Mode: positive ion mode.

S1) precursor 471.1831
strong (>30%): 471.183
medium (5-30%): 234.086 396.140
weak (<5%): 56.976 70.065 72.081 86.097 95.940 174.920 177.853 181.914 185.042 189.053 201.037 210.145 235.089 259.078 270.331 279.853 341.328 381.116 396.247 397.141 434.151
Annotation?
By mass alone: 86.097 C5H12N+, 72.081 C4H10N+, 70.065 C4H8N+. No confident formula. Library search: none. Retention 2.4 min.

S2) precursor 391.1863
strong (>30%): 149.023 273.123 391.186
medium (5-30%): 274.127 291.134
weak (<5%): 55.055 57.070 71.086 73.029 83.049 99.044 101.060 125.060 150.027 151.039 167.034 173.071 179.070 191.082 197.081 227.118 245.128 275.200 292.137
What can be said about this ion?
Best ion formula, uncertain: C20H27N2O6+. This spectrum alone may not be enough to confirm it. Retention 2.5 min.
Annotated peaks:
  55.055 = C4H7+
  57.070 = C4H9+
  71.086 = C5H11+
  101.060 = C5H9O2+
  125.060 = C7H9O2+
  149.023 = C8H5O3+
  151.039 = C8H7O3+
  167.034 = C8H7O4+
  173.071 = C10H9N2O+
  245.128 = C14H17N2O2+
  273.123 = C15H17N2O3+
  291.134 = C15H19N2O4+
  391.186 = C20H27N2O6+ (precursor)

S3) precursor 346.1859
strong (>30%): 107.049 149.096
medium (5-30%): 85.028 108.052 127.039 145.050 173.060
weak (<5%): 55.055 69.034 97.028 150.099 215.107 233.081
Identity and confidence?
[M+NH4]+ of C16H24O7; a weak lead is Rhododendrin, CC(CCc1ccc(O)cc1)OC1OC(CO)C(O)C(O)C1O or something close to it. Likely class: Fatty Acyls. Retention 2.5 min.
Structure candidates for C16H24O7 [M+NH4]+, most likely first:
  Rhododendrin, CC(CCc1ccc(O)cc1)OC1OC(CO)C(O)C(O)C1O, p=70%
  CC(O)CCc1ccc(OC2OC(CO)C(O)C(O)C2O)cc1, p=6%
  none of these, p=24%
Annotated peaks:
  85.028 = C4H5O2+
  107.049 = C7H7O+
  127.039 = C6H7O3+
  145.050 = C6H9O4+
  149.096 = C10H13O+
  173.060 = C11H9O2+

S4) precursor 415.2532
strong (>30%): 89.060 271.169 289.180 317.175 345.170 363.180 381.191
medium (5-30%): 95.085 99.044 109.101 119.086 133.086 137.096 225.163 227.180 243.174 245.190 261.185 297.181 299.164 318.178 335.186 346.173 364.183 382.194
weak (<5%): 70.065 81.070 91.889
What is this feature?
Ion formula C18H39O10+; adduct and structure open. A better scan would help confirm this. Much of the strong signal is not assigned to this ion. Retention 2.5 min.

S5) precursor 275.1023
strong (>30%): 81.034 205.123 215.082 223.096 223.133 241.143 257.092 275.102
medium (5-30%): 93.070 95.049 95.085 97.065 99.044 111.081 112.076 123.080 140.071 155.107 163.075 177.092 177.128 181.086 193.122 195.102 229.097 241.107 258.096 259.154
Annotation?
Ion C14H15N2O4+, likely [M+H]+ of C14H14N2O4; structure open. Retention 2.5 min.
Annotated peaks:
  81.034 = C5H5O+
  93.070 = C7H9+
  95.049 = C6H7O+
  95.085 = C7H11+
  97.065 = C6H9O+
  99.044 = C5H7O2+
  111.081 = C7H11O+
  112.076 = C6H10NO+
  123.080 = C8H11O+
  140.071 = C7H10NO2+
  163.075 = C10H11O2+
  177.092 = C11H13O2+ (C3H2N2O2 lost)
  181.086 = C10H13O3+ (C4H2N2O lost)
  215.082 = C12H11N2O2+ (C2H4O2 lost)
  229.097 = C13H13N2O2+ (CH2O2 lost)
  257.092 = C14H13N2O3+ (H2O lost)
  275.102 = C14H15N2O4+ (precursor)

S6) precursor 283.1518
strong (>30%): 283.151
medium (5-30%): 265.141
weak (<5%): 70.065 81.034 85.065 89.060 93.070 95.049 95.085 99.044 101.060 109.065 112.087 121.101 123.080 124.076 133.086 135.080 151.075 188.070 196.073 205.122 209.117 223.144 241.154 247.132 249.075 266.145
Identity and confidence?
Precursor loses H2O to 265.141. By mass alone: 133.086 C6H13O3+, 124.076 C7H10NO+, 121.101 C9H13+, 112.087 C5H10N3+, 101.060 C5H9O2+, 99.044 C5H7O2+, 95.085 C7H11+, 93.070 C7H9+, 89.060 C4H9O2+, 85.065 C5H9O+, 81.034 C5H5O+, 70.065 C4H8N+. No confident formula. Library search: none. Retention 2.4 min.

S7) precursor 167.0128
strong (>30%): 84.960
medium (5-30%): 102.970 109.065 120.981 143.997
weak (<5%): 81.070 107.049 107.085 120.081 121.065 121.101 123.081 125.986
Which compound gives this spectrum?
Likely inorganic or metal-containing ion. Retention 2.5 min.

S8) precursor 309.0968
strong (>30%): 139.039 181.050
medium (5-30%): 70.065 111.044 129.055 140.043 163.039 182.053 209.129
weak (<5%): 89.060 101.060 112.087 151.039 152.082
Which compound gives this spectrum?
Best ion formula, uncertain: C15H17O7+. Retention 2.4 min.
Annotated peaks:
  111.044 = C6H7O2+
  129.055 = C6H9O3+
  139.039 = C7H7O3+
  163.039 = C9H7O3+
  181.050 = C9H9O4+

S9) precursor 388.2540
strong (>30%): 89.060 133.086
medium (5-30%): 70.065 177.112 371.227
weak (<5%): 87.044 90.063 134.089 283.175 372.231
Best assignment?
[M+NH4]+ of C16H34O9, probably Octaethylene glycol, OCCOCCOCCOCCOCCOCCOCCOCCO. Likely class: Organooxygen compounds. Retention 2.4 min.
Structure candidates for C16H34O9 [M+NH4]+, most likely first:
  Octaethylene glycol, OCCOCCOCCOCCOCCOCCOCCOCCO, p=89%
  none of these, p=11%
Annotated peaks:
  89.060 = C4H9O2+ (piece *CCOCCO)
  133.086 = C6H13O3+ (piece *CCOCCOCCO)
  177.112 = C8H17O4+ (piece *CCOCCOCCOCCO)
  371.227 = C16H35O9+ (NH3 lost)

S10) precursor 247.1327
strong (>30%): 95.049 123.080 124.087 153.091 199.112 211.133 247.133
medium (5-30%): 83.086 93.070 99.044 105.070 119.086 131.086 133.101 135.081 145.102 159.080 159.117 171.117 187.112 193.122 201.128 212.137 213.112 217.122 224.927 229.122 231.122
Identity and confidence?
Ion formula C15H19O3+; adduct and structure open. Retention 2.5 min.
Annotated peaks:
  83.086 = C6H11+
  93.070 = C7H9+
  95.049 = C6H7O+
  99.044 = C5H7O2+
  105.070 = C8H9+
  119.086 = C9H11+
  123.080 = C8H11O+
  131.086 = C10H11+
  133.101 = C10H13+
  135.081 = C9H11O+
  145.102 = C11H13+
  153.091 = C9H13O2+ (C6H6O lost)
  159.080 = C11H11O+ (C4H8O2 lost)
  159.117 = C12H15+ (C3H4O3 lost)
  171.117 = C13H15+ (C2H4O3 lost)
  187.112 = C13H15O+ (C2H4O2 lost)
  193.122 = C12H17O2+ (C3H2O lost)
  199.112 = C14H15O+ (CH4O2 lost)
  201.128 = C14H17O+ (CH2O2 lost)
  217.122 = C14H17O2+ (CH2O lost)
  229.122 = C15H17O2+ (H2O lost)
  247.133 = C15H19O3+ (precursor)

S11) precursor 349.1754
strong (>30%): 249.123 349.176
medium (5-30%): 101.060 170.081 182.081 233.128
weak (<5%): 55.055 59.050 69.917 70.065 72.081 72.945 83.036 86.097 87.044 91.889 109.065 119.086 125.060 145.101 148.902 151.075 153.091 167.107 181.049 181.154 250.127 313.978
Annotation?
Ion C18H25N2O5+, likely [M+H]+ of C18H24N2O5; structure open. Retention 2.4 min.
Annotated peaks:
  55.055 = C4H7+
  59.050 = C3H7O+
  70.065 = C4H8N+
  72.081 = C4H10N+
  86.097 = C5H12N+
  87.044 = C4H7O2+
  101.060 = C5H9O2+
  109.065 = C7H9O+
  119.086 = C9H11+
  125.060 = C7H9O2+
  145.101 = C11H13+
  151.075 = C9H11O2+
  153.091 = C9H13O2+
  167.107 = C10H15O2+
  170.081 = C8H12NO3+
  181.049 = C9H9O4+
  182.081 = C9H12NO3+
  233.128 = C13H17N2O2+
  249.123 = C13H17N2O3+
  349.176 = C18H25N2O5+ (precursor)

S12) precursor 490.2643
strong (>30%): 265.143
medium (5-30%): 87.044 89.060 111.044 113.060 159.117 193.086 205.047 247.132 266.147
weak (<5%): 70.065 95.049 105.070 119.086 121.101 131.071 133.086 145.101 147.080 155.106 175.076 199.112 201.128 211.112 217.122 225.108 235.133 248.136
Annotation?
Ion C23H40NO10+, likely [M+NH4]+ of C23H36O10; structure open. Retention 2.5 min.
Annotated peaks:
  87.044 = C4H7O2+
  89.060 = C4H9O2+
  111.044 = C6H7O2+
  113.060 = C6H9O2+
  159.117 = C12H15+
  193.086 = C11H13O3+
  199.112 = C14H15O+
  235.133 = C14H19O3+
  247.132 = C15H19O3+
  265.143 = C15H21O4+

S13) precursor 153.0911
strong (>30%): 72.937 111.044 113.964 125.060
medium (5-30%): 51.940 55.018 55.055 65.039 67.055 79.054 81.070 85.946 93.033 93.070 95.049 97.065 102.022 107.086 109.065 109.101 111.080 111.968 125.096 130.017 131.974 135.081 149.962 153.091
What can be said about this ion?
Ion C9H13O2+, likely [M+H]+ of C9H12O2; structure open. Retention 2.6 min.

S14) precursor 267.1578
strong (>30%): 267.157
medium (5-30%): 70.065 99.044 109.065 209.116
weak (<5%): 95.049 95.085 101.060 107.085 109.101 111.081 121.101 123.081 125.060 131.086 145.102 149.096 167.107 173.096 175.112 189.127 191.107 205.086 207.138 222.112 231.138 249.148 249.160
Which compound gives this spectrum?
Precursor loses H2O to 249.148, 2 H2O to 231.138, C2H4O2 to 207.138. By mass alone: 167.107 C10H15O2+, 149.096 C10H13O+, 145.102 C11H13+, 131.086 C10H11+, 125.060 C7H9O2+, 123.081 C8H11O+, 121.101 C9H13+, 111.081 C7H11O+, 109.101 C8H13+, 109.065 C7H9O+, 107.085 C8H11+, 101.060 C5H9O2+, 99.044 C5H7O2+, 95.085 C7H11+, 95.049 C6H7O+, 70.065 C4H8N+. No confident formula. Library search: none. Retention 2.4 min.

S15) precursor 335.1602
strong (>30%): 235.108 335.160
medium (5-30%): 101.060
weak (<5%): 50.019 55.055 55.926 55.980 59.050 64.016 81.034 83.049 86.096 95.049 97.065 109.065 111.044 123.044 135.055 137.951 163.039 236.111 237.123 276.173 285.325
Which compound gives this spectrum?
Ion C17H23N2O5+, likely [M+H]+ of C17H22N2O5; structure open. A better scan would help confirm this. Retention 2.4 min.
Annotated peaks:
  55.055 = C4H7+
  83.049 = C5H7O+
  86.096 = C5H12N+
  95.049 = C6H7O+
  101.060 = C5H9O2+
  111.044 = C6H7O2+
  123.044 = C7H7O2+
  135.055 = C7H7N2O+
  235.108 = C12H15N2O3+
  237.123 = C12H17N2O3+ (C5H6O2 lost)
  335.160 = C17H23N2O5+ (precursor)

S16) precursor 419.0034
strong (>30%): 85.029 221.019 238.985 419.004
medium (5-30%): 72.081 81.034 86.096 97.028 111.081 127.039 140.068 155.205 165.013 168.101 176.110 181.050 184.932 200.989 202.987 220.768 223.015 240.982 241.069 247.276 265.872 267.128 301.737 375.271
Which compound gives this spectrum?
[M+Na]+ of C12H19Cl3O8; a weak lead is Sucralose, OCC1OC(OC2(CCl)OC(CCl)C(O)C2O)C(O)C(O)C1Cl or something close to it. Likely class: Organooxygen compounds. Retention 2.4 min.
Structure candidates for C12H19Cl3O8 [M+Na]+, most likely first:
  OC1C(CCl)OC(OC2(CCl)OC(CCl)C(O)C2O)C(O)C1O, p=18%
  Sucralose, OCC1OC(OC2(CCl)OC(CCl)C(O)C2O)C(O)C(O)C1Cl, p=18%
  OCC1(OC2OC(CCl)C(Cl)C(O)C2O)OC(CCl)C(O)C1O, p=12%
  OCC1OC(CCl)(OC2OC(CCl)C(Cl)C(O)C2O)C(O)C1O, p=10%
  OCC1OC(OC2(CCl)OC(CO)C(Cl)C2O)C(O)C(O)C1Cl, p=7%
  none of these, p=35%
Annotated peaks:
  81.034 = C5H5O+
  85.029 = C4H5O2+
  97.028 = C5H5O2+
  111.081 = C7H11O+
  127.039 = C6H7O3+
  181.050 = C9H9O4+
  221.019 = C6H11ClNaO5+
  223.015 = C11H8ClO3+
  238.985 = C6H10Cl2NaO4+
  240.982 = C11H7Cl2O2+
  419.004 = C12H19Cl3NaO8+ (precursor)

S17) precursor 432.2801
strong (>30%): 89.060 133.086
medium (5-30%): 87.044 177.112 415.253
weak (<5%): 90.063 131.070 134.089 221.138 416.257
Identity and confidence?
[M+NH4]+ of C18H38O10, probably Nonaethylene glycol, OCCOCCOCCOCCOCCOCCOCCOCCOCCO. Likely class: Organooxygen compounds. Retention 2.5 min.
Structure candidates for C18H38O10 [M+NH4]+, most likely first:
  Nonaethylene glycol, OCCOCCOCCOCCOCCOCCOCCOCCOCCO, p=88%
  none of these, p=12%
Annotated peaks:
  87.044 = C4H7O2+
  89.060 = C4H9O2+ (piece *CCOCCO)
  133.086 = C6H13O3+ (piece *CCOCCOCCO)
  177.112 = C8H17O4+ (piece *CCOCCOCCOCCO)
  415.253 = C18H39O10+ (NH3 lost)

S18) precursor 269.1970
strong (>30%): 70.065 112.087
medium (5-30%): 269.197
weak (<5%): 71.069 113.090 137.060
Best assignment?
Best ion formula, uncertain: C13H25N4O2+. Retention 2.5 min.
Annotated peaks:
  70.065 = C4H8N+
  112.087 = C5H10N3+
  137.060 = C8H9O2+
  269.197 = C13H25N4O2+ (precursor)

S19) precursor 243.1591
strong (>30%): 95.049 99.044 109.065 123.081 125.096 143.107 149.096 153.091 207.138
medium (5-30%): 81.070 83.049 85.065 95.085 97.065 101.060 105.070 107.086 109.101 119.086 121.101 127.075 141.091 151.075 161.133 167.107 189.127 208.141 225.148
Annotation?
Precursor loses H2O to 225.148, 2 H2O to 207.138, 3 H2O to 189.127. By mass alone: 167.107 C10H15O2+, 143.107 C8H15O2+, 141.091 C8H13O2+, 127.075 C7H11O2+, 125.096 C8H13O+, 123.081 C8H11O+, 121.101 C9H13+, 109.101 C8H13+, 109.065 C7H9O+, 107.086 C8H11+, 101.060 C5H9O2+, 99.044 C5H7O2+, 97.065 C6H9O+, 95.085 C7H11+, 95.049 C6H7O+, 85.065 C5H9O+, 83.049 C5H7O+, 81.070 C6H9+. No confident formula. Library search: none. Retention 2.5 min.

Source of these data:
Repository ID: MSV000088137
